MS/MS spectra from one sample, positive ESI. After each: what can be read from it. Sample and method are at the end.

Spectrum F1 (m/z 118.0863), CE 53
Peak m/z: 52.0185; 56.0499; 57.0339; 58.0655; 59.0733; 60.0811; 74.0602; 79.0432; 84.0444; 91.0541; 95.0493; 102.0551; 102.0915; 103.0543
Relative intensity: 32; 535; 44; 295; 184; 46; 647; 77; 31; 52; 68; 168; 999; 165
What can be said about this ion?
Composition C5H12NO2+; not identified further. Estimated probability 1.00. RT 12.1 min.
Annotated peaks: 56.0499 C3H6N+ (C2H6O2 lost) | 57.0339 C3H5O+ (C2H7NO lost) | 58.0655 C3H8N+ (C2H4O2 lost) | 60.0811 C3H10N+ (C2H2O2 lost) | 74.0602 C3H8NO+ (C2H4O lost) | 102.0551 C4H8NO2+ (CH4 lost)

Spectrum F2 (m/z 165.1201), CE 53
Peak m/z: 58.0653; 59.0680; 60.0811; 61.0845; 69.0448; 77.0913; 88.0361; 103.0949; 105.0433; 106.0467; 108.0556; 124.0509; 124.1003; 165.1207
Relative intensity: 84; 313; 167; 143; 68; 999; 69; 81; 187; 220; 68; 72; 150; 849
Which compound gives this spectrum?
Mass differences fit C3H9N to 106.0467. Formula: undetermined. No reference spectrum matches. RT 10.6 min.

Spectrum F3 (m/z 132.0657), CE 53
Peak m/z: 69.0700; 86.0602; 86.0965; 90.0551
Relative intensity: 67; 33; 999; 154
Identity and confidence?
Ion C5H10NO3+, likely [M+H]+ of C5H9NO3; structure open. Some main peaks are unassigned, so the spectrum may be mixed. The spectrum may be mixed. RT 14.3 min.

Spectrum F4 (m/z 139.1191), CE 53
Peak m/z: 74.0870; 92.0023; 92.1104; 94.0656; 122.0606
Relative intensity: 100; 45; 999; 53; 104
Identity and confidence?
Formula: undetermined. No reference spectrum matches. RT 11.5 min.

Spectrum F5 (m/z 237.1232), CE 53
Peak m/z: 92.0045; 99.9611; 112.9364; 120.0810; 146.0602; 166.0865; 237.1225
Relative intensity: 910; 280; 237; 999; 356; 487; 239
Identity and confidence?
[M+H]+ of C12H16N2O3; a weak lead is Ala-phe, CC(N)C(=O)NC(Cc1ccccc1)C(=O)O or something close to it. Likely class: Carboxylic acids and derivatives. This scan alone may not settle the call. Estimated probability 0.58. RT 9.0 min.
Candidates for C12H16N2O3 [M+H]+, with the chance of each: Ala-phe, CC(N)C(=O)NC(Cc1ccccc1)C(=O)O (0.09) | beta-Ala-Phe, NCCC(=O)NC(Cc1ccccc1)C(=O)O (0.04) | none of these (0.87)
Annotated peaks: 120.0810 C8H10N+ | 146.0602 C9H8NO+ (C3H9NO2 lost) | 166.0865 C9H12NO2+ (C3H5NO lost) | 237.1225 C12H17N2O3+ (precursor)

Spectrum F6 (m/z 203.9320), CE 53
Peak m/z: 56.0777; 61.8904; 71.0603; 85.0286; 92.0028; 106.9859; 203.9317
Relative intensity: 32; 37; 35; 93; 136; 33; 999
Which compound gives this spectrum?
Formula: undetermined. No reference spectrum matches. RT 10.9 min.

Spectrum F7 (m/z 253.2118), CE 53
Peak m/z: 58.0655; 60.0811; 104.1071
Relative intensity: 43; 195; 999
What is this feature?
Fragments with one fitting formula: 104.1071 C5H14NO+, 60.0811 C3H10N+. Commonly read as 104.1071 (choline), though other structures fit. Formula: undetermined. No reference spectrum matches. RT 8.6 min.

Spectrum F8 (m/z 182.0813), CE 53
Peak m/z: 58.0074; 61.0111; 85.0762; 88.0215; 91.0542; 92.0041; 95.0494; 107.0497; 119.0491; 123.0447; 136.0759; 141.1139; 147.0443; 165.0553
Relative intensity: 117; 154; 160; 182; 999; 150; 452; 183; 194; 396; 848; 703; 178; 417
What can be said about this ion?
Likely Tyrosine, NC(Cc1ccc(O)cc1)C(=O)O or a close isomer (C9H11NO3, [M+H]+). Likely class: Carboxylic acids and derivatives. Estimated probability 0.87. RT 14.3 min.
Candidates for C9H11NO3 [M+H]+, with the chance of each: Tyrosine, NC(Cc1ccc(O)cc1)C(=O)O (0.43) | none of these (0.57)
Annotated peaks: 91.0542 C7H7+ (C2H5NO3 lost) | 95.0494 C6H7O+ (C3H5NO2 lost) | 107.0497 C7H7O+ (C2H5NO2 lost) | 119.0491 C8H7O+ (CH5NO2 lost) | 123.0447 C7H7O2+ (C2H5NO lost) | 136.0759 C8H10NO+ (CH2O2 lost) | 147.0443 C9H7O2+ (H2O + NH3 lost) | 165.0553 C9H9O3+ (NH3 lost)

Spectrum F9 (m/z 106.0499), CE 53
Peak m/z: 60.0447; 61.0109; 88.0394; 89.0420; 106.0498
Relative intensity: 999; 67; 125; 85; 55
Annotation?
[M+H]+ of C3H7NO3, probably SERINE, NC(CO)C(=O)O. Estimated probability 0.79. RT 13.1 min.
Candidates for C3H7NO3 [M+H]+, with the chance of each: SERINE, NC(CO)C(=O)O (0.79) | none of these (0.21)
Annotated peaks: 60.0447 C2H6NO+ (CH2O2 lost) | 88.0394 C3H6NO2+ (H2O lost) | 106.0498 C3H8NO3+ (precursor)

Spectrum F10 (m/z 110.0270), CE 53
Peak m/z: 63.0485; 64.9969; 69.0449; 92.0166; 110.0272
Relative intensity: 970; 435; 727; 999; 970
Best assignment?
[M+H]+ of C2H7NO2S; a weak lead is Hypotaurine, NCCS(=O)O or something close to it. RT 13.9 min.

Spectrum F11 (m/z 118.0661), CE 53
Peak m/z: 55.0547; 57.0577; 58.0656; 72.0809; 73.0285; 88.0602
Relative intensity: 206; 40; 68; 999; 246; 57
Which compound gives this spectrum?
Formula: undetermined. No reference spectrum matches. The spectrum may be mixed. RT 18.6 min.

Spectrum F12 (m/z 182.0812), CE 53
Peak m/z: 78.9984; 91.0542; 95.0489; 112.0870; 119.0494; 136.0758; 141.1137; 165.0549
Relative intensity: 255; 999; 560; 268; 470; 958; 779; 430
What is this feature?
Likely Tyrosine, NC(Cc1ccc(O)cc1)C(=O)O or a close isomer (C9H11NO3, [M+H]+). Estimated probability 0.86. RT 20.6 min.
Candidates for C9H11NO3 [M+H]+, with the chance of each: Tyrosine, NC(Cc1ccc(O)cc1)C(=O)O (0.43) | none of these (0.57)
Annotated peaks: 91.0542 C7H7+ (C2H5NO3 lost) | 95.0489 C6H7O+ (C3H5NO2 lost) | 119.0494 C8H7O+ (CH5NO2 lost) | 136.0758 C8H10NO+ (CH2O2 lost) | 165.0549 C9H9O3+ (NH3 lost)

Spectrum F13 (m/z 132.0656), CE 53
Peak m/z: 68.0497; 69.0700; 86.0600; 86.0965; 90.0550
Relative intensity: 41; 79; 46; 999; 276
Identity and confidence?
Composition C5H10NO3+; not identified further. Some main peaks are unassigned, so the spectrum may be mixed. The spectrum may be mixed. RT 13.9 min.

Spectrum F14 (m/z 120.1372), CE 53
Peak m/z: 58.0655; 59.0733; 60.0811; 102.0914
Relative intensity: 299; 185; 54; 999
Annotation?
Fragments with one fitting formula: 60.0811 C3H10N+. Formula: undetermined. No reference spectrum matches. The spectrum may be mixed. RT 9.3 min.

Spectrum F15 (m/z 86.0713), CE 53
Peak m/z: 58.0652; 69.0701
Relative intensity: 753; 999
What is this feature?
Composition C3H8N3+; not identified further. Possibly formed in the source. The spectrum may be mixed. RT 13.3 min.

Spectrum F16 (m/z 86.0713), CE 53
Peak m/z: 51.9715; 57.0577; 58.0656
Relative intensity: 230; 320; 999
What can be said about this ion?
Ion C3H8N3+, likely [M+H]+ of C3H7N3; structure open. The spectrum may be mixed. RT 15.8 min.

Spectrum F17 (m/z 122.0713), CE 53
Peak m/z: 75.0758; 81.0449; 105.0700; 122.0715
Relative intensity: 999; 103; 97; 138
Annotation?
Best ion formula, uncertain: C6H8N3+. This ion alone may not settle the call. Some main peaks are unassigned, so the spectrum may be mixed. The spectrum may be mixed. RT 11.6 min.

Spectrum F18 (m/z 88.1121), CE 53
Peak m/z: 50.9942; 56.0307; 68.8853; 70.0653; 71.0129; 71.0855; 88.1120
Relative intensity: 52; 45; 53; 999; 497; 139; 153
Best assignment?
Composition C5H14N+; not identified further. The spectrum may be mixed. RT 21.0 min.

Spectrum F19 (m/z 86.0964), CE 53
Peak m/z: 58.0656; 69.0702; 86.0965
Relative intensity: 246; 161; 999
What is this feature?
Ion C5H12N+, likely [M+H]+ of C5H11N; structure open. Estimated probability 0.87. The spectrum may be mixed. RT 18.3 min.
Annotated peaks: 58.0656 C3H8N+ (C2H4 lost) | 69.0702 C5H9+ (NH3 lost) | 86.0965 C5H12N+ (precursor)

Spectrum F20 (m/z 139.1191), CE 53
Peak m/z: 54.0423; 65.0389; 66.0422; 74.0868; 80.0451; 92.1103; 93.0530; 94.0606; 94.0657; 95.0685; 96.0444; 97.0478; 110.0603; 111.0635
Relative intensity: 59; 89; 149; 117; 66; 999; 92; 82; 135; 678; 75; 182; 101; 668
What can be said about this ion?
Formula: undetermined. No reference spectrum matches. The spectrum may be mixed. RT 10.1 min.

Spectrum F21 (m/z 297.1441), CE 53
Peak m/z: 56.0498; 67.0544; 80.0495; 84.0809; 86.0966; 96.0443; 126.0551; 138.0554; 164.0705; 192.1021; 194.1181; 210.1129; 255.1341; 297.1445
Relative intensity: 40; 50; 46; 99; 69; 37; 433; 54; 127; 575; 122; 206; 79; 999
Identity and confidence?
Best ion formula, uncertain: C14H21N2O5+. Likely class: Carboxylic acids and derivatives. Estimated probability 0.69. RT 9.3 min.
Candidates for C14H20N2O5 [M+H]+, with the chance of each: CC(=O)NC(CCCCn1cc(O)c(=O)cc1C)C(=O)O (in silico) (0.09) | CC(=O)NC(CCCCn1ccc(=O)c(O)c1C)C(=O)O (in silico) (0.07) | none of these (0.84)
Annotated peaks: 56.0498 C3H6N+ | 67.0544 C5H7+ | 80.0495 C5H6N+ | 84.0809 C5H10N+ | 86.0966 C5H12N+ | 96.0443 C5H6NO+ | 126.0551 C6H8NO2+ | 138.0554 C7H8NO2+ | 164.0705 C9H10NO2+ | 192.1021 C11H14NO2+ | 194.1181 C11H16NO2+ | 210.1129 C11H16NO3+ (C3H5NO2 lost) | 255.1341 C12H19N2O4+ (C2H2O lost) | 297.1445 C14H21N2O5+ (precursor)

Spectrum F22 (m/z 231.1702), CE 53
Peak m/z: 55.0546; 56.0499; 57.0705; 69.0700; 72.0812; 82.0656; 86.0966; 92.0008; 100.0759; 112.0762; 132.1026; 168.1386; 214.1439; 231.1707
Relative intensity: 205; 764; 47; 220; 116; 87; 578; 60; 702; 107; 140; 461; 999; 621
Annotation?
[M+H]+ of C11H22N2O3; a weak lead is 2-(5-aminopentanoylamino)-4-methylpentanoic acid, CC(C)CC(NC(=O)CCCCN)C(=O)O or something close to it. Likely class: Carboxylic acids and derivatives. Estimated probability 0.56. RT 8.8 min.
Candidates for C11H22N2O3 [M+H]+, with the chance of each: 2-(5-aminopentanoylamino)-4-methylpentanoic acid, CC(C)CC(NC(=O)CCCCN)C(=O)O (0.56) | none of these (0.44)
Annotated peaks: 55.0546 C4H7+ | 56.0499 C3H6N+ | 57.0705 C4H9+ | 69.0700 C5H9+ | 72.0812 C4H10N+ | 82.0656 C5H8N+ | 86.0966 C5H12N+ | 100.0759 C5H10NO+ | 112.0762 C6H10NO+ | 132.1026 C6H14NO2+ (C5H9NO lost) | 168.1386 C10H18NO+ (CH5NO2 lost) | 214.1439 C11H20NO3+ (NH3 lost) | 231.1707 C11H23N2O3+ (precursor)

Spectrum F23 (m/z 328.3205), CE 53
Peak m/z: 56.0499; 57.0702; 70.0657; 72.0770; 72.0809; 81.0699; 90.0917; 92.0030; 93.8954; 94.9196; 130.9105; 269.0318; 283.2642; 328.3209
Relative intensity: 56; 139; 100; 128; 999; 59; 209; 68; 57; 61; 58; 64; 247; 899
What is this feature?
Best ion formula, uncertain: C20H42NO2+. Estimated probability 0.71. RT 17.9 min.
Annotated peaks: 56.0499 C3H6N+ | 57.0702 C4H9+ | 70.0657 C4H8N+ | 72.0809 C4H10N+ | 81.0699 C6H9+ | 90.0917 C4H12NO+ | 283.2642 C18H35O2+ (C2H7N lost) | 328.3209 C20H42NO2+ (precursor)

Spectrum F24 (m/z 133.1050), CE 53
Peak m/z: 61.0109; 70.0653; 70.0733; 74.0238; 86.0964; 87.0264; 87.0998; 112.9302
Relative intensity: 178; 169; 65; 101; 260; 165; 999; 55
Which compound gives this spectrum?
Composition C6H14NO2+; not identified further. The selected precursor is its M+1 isotope peak. RT 20.1 min.

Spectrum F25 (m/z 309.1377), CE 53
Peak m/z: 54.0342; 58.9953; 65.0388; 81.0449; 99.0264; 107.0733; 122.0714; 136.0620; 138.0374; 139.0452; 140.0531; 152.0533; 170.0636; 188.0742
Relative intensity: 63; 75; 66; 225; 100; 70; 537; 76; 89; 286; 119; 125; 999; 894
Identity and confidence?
[M]+ of C14H21N4O2S; best candidate, uncertain: Cc1ncc(C[n+]2c(CCO)sc(CCO)c2C)c(N)n1. Likely class: Diazines. Estimated probability 0.59. RT 10.4 min.
Candidates for C14H21N4O2S [M]+, with the chance of each: Cc1ncc(C[n+]2c(CCO)sc(CCO)c2C)c(N)n1 (0.59) | Cc1ncc(C[n+]2c(C(C)O)sc(CCO)c2C)c(N)n1 (0.06) | none of these (0.35)
Annotated peaks: 54.0342 C3H4N+ | 58.9953 C2H3S+ | 65.0388 C5H5+ | 81.0449 C4H5N2+ | 99.0264 C5H7S+ | 122.0714 C6H8N3+ | 138.0374 C7H8NS+ | 139.0452 C7H9NS+• | 140.0531 C7H10NS+ | 152.0533 C8H10NS+ | 170.0636 C8H12NOS+ | 188.0742 C8H14NO2S+

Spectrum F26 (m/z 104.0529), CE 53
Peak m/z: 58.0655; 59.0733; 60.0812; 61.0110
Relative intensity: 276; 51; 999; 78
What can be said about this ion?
Best ion formula, uncertain: C4H10NS+. Possibly formed in the source. Estimated probability 0.87. The spectrum may be mixed. RT 9.1 min.
Annotated peaks: 58.0655 C3H8N+ (CH2S lost) | 60.0812 C3H10N+ (CS lost) | 61.0110 C2H5S+ (C2H5N lost)

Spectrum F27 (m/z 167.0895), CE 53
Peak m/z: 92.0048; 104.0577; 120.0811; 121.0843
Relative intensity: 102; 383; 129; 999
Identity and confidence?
Composition C9H12NO2+; not identified further. The selected precursor is its M+1 isotope peak. RT 19.4 min.

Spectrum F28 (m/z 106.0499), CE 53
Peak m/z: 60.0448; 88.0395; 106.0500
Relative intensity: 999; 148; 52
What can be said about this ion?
[M+H]+ of C3H7NO3, probably SERINE, NC(CO)C(=O)O. Estimated probability 0.79. RT 12.0 min.
Candidates for C3H7NO3 [M+H]+, with the chance of each: SERINE, NC(CO)C(=O)O (0.79) | none of these (0.21)
Annotated peaks: 60.0448 C2H6NO+ (CH2O2 lost) | 88.0395 C3H6NO2+ (H2O lost) | 106.0500 C3H8NO3+ (precursor)

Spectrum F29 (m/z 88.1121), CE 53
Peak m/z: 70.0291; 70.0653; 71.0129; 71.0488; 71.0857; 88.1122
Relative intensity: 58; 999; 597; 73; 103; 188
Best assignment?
Composition C5H14N+; not identified further. The spectrum may be mixed. RT 18.3 min.

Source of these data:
Species: Mus musculus
MS platform: Thermo Q Exactive Orbitrap
Treatment: vehicle (saline)
Material: duodenum intestinal content
Time: 4 h after injection
This injection: sample source: Intestinal content; chromatography: HILIC; Merck SeQuant ZIC-HILIC (150 x 2.1 mm, 5 µm); treatment group: Vehicle
Title: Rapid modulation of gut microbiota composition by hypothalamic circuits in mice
